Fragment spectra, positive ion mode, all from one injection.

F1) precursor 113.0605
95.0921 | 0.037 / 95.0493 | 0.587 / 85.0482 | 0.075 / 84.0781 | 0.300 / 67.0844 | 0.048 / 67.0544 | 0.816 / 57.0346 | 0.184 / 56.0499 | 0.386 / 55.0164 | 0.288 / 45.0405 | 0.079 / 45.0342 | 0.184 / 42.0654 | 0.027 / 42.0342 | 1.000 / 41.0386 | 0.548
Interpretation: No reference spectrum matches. No formula scored well. Precursor loses H2O to 95.0493, CH2O2 to 67.0544. Low-mass fragments fit 67.0544 C5H7+, 56.0499 C3H6N+, 45.0342 C2H5O+, 42.0342 C2H4N+, 41.0386 C3H5+. It comes off at 50.1 min.

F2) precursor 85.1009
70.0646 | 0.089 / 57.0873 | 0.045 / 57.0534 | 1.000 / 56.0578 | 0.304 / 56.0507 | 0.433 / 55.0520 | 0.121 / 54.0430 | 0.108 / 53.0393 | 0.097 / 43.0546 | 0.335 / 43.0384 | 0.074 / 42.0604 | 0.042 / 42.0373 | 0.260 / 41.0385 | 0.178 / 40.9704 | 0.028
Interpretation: Fragments: 43.0546 C3H7+, 41.0385 C3H5+. The ion is C6H13+. Some main peaks are unassigned, so the spectrum may be mixed. It comes off at 50.5 min.

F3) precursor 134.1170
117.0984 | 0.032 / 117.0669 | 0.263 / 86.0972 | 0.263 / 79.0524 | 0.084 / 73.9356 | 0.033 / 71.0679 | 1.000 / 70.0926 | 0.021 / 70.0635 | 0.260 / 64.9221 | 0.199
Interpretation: Likely formula C6H15NO2 ([M+H]+, ion C6H16NO2+). Some main peaks are unassigned, so the spectrum may be mixed. It comes off at 51.4 min.

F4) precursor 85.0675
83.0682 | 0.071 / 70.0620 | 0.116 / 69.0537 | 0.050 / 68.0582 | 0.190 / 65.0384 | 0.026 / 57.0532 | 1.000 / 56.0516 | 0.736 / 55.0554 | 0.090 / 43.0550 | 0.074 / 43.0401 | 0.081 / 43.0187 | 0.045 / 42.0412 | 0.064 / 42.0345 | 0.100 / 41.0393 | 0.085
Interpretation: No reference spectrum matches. No formula scored well. Low-mass fragments fit 43.0550 C3H7+, 41.0393 C3H5+. It comes off at 50.1 min.

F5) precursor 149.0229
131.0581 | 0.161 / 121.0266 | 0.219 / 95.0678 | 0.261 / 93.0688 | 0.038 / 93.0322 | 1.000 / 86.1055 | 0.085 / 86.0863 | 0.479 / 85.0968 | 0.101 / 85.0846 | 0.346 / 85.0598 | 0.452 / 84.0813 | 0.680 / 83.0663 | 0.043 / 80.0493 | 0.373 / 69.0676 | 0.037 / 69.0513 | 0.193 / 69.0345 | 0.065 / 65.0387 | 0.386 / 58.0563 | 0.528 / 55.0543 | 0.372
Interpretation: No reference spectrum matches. No formula scored well. Low-mass fragments fit 69.0345 C4H5O+, 65.0387 C5H5+. It comes off at 50.3 min.

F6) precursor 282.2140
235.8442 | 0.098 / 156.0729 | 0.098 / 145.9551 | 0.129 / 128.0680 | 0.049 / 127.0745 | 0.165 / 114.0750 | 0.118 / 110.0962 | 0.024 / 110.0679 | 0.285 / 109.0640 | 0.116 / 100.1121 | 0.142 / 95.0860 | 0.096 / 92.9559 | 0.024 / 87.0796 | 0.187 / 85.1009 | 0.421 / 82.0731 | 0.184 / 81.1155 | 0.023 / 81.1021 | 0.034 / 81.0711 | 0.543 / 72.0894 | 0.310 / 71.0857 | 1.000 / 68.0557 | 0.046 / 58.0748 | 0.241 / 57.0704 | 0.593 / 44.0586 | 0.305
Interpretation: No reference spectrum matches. No formula scored well. Low-mass fragments fit 100.1121 C6H14N+, 85.1009 C6H13+, 71.0857 C5H11+, 57.0704 C4H9+. It comes off at 49.2 min.

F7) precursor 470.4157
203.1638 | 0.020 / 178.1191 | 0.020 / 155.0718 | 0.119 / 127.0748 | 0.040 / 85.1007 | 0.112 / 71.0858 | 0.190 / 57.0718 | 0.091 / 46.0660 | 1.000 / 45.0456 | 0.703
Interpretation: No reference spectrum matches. No formula scored well. Low-mass fragments fit 85.1007 C6H13+, 71.0858 C5H11+, 46.0660 C2H8N+. It comes off at 53.6 min.

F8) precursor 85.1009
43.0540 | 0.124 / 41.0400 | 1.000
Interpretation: The ion is C6H13+. A better scan would help confirm this. It comes off at 53.6 min.

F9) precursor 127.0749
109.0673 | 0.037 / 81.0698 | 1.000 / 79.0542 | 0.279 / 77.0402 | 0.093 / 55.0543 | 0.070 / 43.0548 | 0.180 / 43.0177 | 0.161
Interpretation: Peaks explained: 81.0698 C6H9+, 79.0542 C6H7+, 55.0543 C4H7+, 43.0548 C3H7+, 43.0177 C2H3O+. Likely formula C7H10O2 ([M+H]+, ion C7H11O2+). Estimated probability 0.89. It comes off at 50.5 min.

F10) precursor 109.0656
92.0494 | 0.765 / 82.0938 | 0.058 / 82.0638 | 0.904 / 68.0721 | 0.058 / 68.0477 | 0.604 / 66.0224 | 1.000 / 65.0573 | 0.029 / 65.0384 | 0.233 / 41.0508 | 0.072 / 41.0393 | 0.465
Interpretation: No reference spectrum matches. No formula scored well. Low-mass fragments fit 65.0384 C5H5+, 41.0393 C3H5+. It comes off at 51.8 min.

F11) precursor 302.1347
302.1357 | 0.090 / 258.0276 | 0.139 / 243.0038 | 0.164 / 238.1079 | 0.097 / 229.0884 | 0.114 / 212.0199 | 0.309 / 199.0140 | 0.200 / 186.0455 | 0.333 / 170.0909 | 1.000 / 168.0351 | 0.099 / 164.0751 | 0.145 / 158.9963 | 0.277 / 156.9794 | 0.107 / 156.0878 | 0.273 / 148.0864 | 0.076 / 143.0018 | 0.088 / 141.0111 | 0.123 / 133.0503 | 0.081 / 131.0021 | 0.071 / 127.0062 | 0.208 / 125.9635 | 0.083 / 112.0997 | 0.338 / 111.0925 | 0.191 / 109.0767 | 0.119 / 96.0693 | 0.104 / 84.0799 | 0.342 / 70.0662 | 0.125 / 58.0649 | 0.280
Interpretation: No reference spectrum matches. No formula scored well. Low-mass fragments fit 148.0864 C8H10N3+, 111.0925 C6H11N2+, 109.0767 C6H9N2+, 84.0799 C5H10N+, 70.0662 C4H8N+, 58.0649 C3H8N+. Possible markers: 84.0799 (lysine or pipecolate immonium). It comes off at 50.6 min.

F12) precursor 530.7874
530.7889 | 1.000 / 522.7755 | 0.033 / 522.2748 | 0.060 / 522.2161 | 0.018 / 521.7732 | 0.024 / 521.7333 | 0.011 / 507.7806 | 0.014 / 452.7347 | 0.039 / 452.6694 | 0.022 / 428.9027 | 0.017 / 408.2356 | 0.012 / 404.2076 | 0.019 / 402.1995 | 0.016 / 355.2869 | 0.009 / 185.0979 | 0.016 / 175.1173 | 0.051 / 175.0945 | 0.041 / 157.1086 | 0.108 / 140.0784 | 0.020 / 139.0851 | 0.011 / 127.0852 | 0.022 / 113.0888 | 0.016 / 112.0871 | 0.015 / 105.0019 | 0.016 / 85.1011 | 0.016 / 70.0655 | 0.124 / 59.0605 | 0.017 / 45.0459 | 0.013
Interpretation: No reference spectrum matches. No formula scored well. Low-mass fragments fit 85.1011 C6H13+, 70.0655 C4H8N+, 59.0605 C2H7N2+. Possible markers: 70.0655 (proline immonium). It comes off at 53.7 min.

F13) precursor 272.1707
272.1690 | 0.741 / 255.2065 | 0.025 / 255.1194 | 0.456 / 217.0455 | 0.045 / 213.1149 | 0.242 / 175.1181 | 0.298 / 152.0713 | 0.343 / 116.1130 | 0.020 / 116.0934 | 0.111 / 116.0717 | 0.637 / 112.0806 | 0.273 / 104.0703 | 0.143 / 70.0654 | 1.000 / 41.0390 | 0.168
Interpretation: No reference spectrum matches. No formula scored well. Low-mass fragments fit 70.0654 C4H8N+, 41.0390 C3H5+. Possible markers: 70.0654 (proline immonium). It comes off at 49.3 min.

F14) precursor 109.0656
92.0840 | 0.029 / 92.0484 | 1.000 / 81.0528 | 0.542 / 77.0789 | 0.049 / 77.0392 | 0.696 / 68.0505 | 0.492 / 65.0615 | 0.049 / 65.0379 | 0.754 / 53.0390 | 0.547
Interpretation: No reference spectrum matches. No formula scored well. Precursor loses CH4O to 77.0392. Low-mass fragments fit 77.0392 C6H5+, 68.0505 C4H6N+, 65.0379 C5H5+, 53.0390 C4H5+. It comes off at 50.8 min.

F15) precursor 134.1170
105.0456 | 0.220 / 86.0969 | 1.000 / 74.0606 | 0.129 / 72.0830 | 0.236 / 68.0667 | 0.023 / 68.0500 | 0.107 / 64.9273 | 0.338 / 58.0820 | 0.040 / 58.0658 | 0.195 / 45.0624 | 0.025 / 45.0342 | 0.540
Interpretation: Main product ions: 86.0969 C5H12N+, 74.0606 C3H8NO+, 58.0658 C3H8N+, 45.0342 C2H5O+. Likely formula C6H15NO2 ([M+H]+, ion C6H16NO2+). Estimated probability 0.88. It comes off at 50.1 min.

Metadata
Organism or sample type: Homo sapiens
MS platform: 6545 Q-TOF LC/MS
Gradient duration: 120 min
Dose: 10 uL injection
Project: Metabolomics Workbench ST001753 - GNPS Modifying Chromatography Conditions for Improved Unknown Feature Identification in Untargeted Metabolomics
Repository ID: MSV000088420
